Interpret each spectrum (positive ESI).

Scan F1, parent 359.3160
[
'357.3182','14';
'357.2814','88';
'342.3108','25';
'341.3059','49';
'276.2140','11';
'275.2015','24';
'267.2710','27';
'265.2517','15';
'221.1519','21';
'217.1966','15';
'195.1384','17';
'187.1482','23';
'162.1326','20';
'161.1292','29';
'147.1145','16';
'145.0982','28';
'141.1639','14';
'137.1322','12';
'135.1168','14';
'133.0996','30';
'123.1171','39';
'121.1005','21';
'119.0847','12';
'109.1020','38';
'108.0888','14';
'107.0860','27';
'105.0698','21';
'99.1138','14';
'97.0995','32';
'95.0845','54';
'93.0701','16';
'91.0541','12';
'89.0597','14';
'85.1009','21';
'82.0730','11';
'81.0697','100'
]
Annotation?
Ion formula C21H43O4+; adduct and structure open. Eluted at 7.1 min.

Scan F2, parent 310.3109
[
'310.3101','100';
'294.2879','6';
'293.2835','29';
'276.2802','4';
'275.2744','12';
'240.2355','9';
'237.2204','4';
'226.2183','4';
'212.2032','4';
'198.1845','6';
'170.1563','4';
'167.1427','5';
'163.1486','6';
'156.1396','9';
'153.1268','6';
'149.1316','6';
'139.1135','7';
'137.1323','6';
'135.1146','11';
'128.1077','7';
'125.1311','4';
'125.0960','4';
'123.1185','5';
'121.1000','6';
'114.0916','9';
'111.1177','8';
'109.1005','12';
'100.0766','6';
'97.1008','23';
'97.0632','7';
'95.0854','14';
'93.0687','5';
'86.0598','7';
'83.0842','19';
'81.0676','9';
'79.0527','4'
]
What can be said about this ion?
Tentatively the lipid FA 20:1 amide (C20H39NO, [M+H]+). This scan alone may not settle the call. Eluted at 7.1 min.
Peak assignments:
- 86.0598 C4H8NO+
- 93.0687 C7H9+
- 95.0854 C7H11+
- 97.1008 C7H13+
- 109.1005 C8H13+
- 114.0916 C6H12NO+
- 121.1000 C9H13+
- 125.0960 C8H13O+
- 125.1311 C9H17+
- 137.1323 C10H17+
- 149.1316 C11H17+
- 153.1268 C10H17O+
- 163.1486 C12H19+
- 167.1427 C11H19O+
- 198.1845 C12H24NO+
- 237.2204 C16H29O+ loss of C4H11N
- 293.2835 C20H37O+ loss of NH3
- 310.3101 C20H40NO+ (precursor)

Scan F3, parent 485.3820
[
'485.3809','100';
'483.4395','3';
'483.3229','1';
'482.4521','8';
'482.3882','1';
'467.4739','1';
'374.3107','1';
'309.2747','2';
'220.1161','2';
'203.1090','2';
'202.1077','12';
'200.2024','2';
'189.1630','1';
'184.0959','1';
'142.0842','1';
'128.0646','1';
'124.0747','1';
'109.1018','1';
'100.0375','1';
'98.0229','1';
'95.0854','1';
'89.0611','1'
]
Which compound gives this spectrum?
Ion formula C26H54NaO6+; adduct and structure open. This ion alone may not settle the call. Eluted at 7.3 min.

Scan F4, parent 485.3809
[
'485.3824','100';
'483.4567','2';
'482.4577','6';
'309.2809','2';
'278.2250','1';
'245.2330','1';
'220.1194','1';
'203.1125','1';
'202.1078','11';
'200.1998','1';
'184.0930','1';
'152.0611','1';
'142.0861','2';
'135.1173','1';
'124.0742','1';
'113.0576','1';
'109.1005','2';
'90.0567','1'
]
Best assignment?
Best ion formula, uncertain: C26H54NaO6+. This ion alone may not settle the call. Eluted at 7.3 min.

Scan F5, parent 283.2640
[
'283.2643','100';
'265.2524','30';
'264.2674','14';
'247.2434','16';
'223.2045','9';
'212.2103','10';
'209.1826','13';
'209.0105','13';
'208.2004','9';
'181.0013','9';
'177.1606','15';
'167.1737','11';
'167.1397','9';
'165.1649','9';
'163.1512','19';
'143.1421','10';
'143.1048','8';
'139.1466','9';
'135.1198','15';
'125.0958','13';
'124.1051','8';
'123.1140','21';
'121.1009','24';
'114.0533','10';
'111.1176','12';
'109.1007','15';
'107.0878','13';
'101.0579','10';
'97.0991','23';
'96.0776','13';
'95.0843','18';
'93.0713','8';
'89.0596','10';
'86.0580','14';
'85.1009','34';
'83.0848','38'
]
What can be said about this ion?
Losses from the precursor: H2O to 265.2524. Low-mass fragments fit 143.1421 C9H19O+, 125.0958 C8H13O+, 109.1007 C8H13+, 89.0596 C4H9O2+, 85.1009 C6H13+, 83.0848 C6H11+. Often a marker: 89.0596 (polyethylene glycol unit); isomers are possible. Eluted at 7.3 min.

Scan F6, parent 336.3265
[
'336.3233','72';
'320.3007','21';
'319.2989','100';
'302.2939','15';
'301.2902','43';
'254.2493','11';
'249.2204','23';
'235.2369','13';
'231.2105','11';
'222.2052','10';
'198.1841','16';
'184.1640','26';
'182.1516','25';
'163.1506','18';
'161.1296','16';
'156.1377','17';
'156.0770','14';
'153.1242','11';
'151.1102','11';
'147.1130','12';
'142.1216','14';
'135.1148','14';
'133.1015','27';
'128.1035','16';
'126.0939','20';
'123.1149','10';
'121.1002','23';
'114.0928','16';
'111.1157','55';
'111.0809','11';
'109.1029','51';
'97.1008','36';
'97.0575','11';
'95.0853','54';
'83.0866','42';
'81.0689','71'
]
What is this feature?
Tentatively the lipid FA 22:2 amide (C22H41NO, [M+H]+). Eluted at 7.3 min.
Peak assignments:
- 81.0689 C6H9+
- 95.0853 C7H11+
- 97.1008 C7H13+
- 111.0809 C7H11O+
- 111.1157 C8H15+
- 121.1002 C9H13+
- 133.1015 C10H13+
- 142.1216 C8H16NO+
- 151.1102 C10H15O+
- 156.1377 C9H18NO+
- 198.1841 C12H24NO+
- 249.2204 C17H29O+ loss of C5H13N
- 319.2989 C22H39O+ loss of NH3
- 336.3233 C22H42NO+ (precursor)

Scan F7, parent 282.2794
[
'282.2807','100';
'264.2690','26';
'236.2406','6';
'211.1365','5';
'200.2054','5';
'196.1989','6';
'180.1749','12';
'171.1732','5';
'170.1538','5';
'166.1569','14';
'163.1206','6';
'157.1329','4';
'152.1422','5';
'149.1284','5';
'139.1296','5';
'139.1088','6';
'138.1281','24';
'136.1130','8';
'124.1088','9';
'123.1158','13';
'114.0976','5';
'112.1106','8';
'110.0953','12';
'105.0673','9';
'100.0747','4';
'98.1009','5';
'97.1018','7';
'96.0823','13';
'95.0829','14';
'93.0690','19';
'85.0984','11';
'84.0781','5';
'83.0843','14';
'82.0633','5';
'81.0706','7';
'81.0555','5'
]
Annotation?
Losses from the precursor: H2O to 264.2690. Low-mass fragments fit 170.1538 C10H20NO+. Eluted at 7.3 min.

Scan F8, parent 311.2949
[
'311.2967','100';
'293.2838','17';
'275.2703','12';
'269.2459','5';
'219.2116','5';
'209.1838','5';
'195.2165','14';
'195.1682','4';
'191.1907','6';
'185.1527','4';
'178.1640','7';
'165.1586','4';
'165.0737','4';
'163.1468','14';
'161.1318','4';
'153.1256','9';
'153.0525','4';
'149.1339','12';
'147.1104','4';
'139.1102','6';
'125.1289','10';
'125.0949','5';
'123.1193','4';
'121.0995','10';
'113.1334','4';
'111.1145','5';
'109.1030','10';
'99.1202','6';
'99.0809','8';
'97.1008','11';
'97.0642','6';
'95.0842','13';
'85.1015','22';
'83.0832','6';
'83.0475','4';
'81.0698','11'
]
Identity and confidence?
Losses from the precursor: H2O to 293.2838, C3H6 to 269.2459. Low-mass fragments fit 97.1008 C7H13+, 97.0642 C6H9O+, 81.0698 C6H9+. Eluted at 7.7 min.

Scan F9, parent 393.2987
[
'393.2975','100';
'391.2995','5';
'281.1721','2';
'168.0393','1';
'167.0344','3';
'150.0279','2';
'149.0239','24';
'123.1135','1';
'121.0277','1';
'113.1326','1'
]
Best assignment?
Ion formula C22H42NaO4+; adduct and structure open. This ion alone may not settle the call. Eluted at 7.7 min.

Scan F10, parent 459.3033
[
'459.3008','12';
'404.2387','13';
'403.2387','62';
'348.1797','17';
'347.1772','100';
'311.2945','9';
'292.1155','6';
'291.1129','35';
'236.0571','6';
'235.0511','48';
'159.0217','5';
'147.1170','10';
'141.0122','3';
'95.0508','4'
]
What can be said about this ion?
Likely formula C28H43O3P ([M+H]+, ion C28H44O3P+). Likely class: Benzene and substituted derivatives. Eluted at 7.9 min.
Candidates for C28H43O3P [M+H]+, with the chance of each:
- bis(2,4-ditert-butylphenyl) hydrogen phosphite, CC(C)(C)c1ccc(OP(O)Oc2ccc(C(C)(C)C)cc2C(C)(C)C)c(C(C)(C)C)c1: 49%
- bis(3,5-ditert-butylphenyl) hydrogen phosphite, CC(C)(C)c1cc(OP(O)Oc2cc(C(C)(C)C)cc(C(C)(C)C)c2)cc(C(C)(C)C)c1: 3%
- bis(3,4-ditert-butylphenyl) hydrogen phosphite, CC(C)(C)c1ccc(OP(O)Oc2ccc(C(C)(C)C)c(C(C)(C)C)c2)cc1C(C)(C)C: 3%
- none of these: 45%
Peak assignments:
- 147.1170 C11H15+
- 235.0511 C12H12O3P+
- 291.1129 C16H20O3P+
- 403.2387 C24H36O3P+ loss of C4H8
- 459.3008 C28H44O3P+ (precursor)

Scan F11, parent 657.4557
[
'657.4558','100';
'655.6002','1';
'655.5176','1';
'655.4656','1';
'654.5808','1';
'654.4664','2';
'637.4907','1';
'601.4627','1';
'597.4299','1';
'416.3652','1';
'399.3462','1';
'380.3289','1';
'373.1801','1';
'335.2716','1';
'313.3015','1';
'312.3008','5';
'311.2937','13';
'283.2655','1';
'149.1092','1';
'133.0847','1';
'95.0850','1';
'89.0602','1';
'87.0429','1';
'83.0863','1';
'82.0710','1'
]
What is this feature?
Tentatively CCCCCCCCCCCCCCCCCC(=O)OCCOCCOCCOCCOCCOCCOCCOC(C)=O or a related isomer (C34H66O10, [M+Na]+). Likely class: Fatty Acyls. Eluted at 7.9 min.
Candidates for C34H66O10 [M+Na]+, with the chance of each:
- CCCCCCCCCCCCCCCCCC(=O)OCCOCCOCCOCCOCCOCCOCCOC(C)=O: 38%
- none of these: 62%
Peak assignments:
- 87.0429 C4H7O2+
- 95.0850 C7H11+
- 311.2937 C20H39O2+
- 399.3462 C24H47O4+
- 597.4299 C32H62NaO8+ loss of C2H4O2
- 657.4558 C34H66NaO10+ (precursor)

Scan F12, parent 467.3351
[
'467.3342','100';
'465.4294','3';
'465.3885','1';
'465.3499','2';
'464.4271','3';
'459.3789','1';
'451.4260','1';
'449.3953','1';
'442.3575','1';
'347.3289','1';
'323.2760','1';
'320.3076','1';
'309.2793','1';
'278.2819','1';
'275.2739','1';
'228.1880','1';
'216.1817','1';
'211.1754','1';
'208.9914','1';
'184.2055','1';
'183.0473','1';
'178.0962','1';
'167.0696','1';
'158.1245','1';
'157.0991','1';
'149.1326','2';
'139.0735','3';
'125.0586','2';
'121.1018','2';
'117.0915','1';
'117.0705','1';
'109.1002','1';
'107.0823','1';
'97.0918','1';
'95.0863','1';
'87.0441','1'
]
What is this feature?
Low-mass fragments fit 87.0441 C4H7O2+. Eluted at 8.0 min.

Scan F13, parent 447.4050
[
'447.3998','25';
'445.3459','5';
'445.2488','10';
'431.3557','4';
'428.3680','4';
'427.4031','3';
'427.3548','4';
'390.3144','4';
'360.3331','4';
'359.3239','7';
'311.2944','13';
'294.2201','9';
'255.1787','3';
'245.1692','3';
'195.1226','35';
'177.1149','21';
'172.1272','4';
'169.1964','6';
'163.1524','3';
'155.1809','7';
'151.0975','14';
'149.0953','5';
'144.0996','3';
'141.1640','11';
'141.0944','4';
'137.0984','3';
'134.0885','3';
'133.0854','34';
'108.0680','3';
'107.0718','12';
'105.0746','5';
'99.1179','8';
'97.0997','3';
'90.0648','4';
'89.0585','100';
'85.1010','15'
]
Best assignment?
Likely formula C26H54O5 ([M+H]+, ion C26H55O5+). This scan alone may not settle the call. Eluted at 8.0 min.
Candidates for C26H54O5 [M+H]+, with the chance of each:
- 2-[2-[2-(2-octadecoxyethoxy)ethoxy]ethoxy]ethanol, CCCCCCCCCCCCCCCCCCOCCOCCOCCOCCO: 40%
- none of these: 60%
Peak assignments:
- 85.1010 C6H13+
- 141.1640 C10H21+
- 149.0953 C10H13O+
- 195.1226 C8H19O5+
- 447.3998 C26H55O5+ (precursor)

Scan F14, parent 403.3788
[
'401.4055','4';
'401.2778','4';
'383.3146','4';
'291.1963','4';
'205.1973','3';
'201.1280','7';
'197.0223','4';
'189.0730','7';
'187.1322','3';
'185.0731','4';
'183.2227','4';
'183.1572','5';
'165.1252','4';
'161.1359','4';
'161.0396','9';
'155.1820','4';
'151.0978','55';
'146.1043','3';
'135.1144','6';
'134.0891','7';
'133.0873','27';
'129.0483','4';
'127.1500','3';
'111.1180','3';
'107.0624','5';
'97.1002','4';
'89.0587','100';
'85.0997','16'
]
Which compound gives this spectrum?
Likely formula C24H50O4 ([M+H]+, ion C24H51O4+). This scan alone may not settle the call. Eluted at 8.0 min.
Candidates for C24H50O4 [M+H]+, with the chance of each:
- 2-[2-(2-octadecoxyethoxy)ethoxy]ethanol, CCCCCCCCCCCCCCCCCCOCCOCCOCCO: 31%
- none of these: 69%

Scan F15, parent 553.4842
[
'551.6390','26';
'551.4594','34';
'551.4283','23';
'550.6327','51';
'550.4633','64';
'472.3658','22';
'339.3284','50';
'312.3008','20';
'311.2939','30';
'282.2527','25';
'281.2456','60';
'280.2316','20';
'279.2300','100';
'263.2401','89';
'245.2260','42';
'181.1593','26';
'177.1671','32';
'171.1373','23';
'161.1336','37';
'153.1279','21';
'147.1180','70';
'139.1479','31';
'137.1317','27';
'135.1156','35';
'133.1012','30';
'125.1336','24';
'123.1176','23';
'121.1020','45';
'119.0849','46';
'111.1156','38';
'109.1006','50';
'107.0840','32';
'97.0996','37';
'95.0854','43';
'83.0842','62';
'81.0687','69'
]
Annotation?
Low-mass fragments fit 171.1373 C10H19O2+, 139.1479 C10H19+, 137.1317 C10H17+, 133.1012 C10H13+, 119.0849 C9H11+, 109.1006 C8H13+, 95.0854 C7H11+. Eluted at 8.3 min.

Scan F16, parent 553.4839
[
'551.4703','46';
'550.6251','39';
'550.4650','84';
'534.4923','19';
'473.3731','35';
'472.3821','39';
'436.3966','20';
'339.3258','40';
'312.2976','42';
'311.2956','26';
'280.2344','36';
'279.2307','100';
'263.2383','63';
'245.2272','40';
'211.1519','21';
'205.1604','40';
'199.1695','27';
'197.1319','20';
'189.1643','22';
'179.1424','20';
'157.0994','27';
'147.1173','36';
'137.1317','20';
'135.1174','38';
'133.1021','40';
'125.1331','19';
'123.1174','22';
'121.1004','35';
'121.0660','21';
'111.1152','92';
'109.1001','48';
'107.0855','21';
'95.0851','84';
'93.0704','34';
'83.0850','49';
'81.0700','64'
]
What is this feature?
Low-mass fragments fit 137.1317 C10H17+, 121.1004 C9H13+, 107.0855 C8H11+, 95.0851 C7H11+, 83.0850 C6H11+, 81.0700 C6H9+. Eluted at 8.3 min.

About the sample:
Sample origin: Homo sapiens
Acquired on: maXis
Extract: 90% ethanol
Material: feces (swab extract)
Method: RP C18 LC-MS/MS positive, maXis qTOF
Dataset: AMG 500 antibiotics 09222016
Keywords: Fecal, American Gut, antibiotic
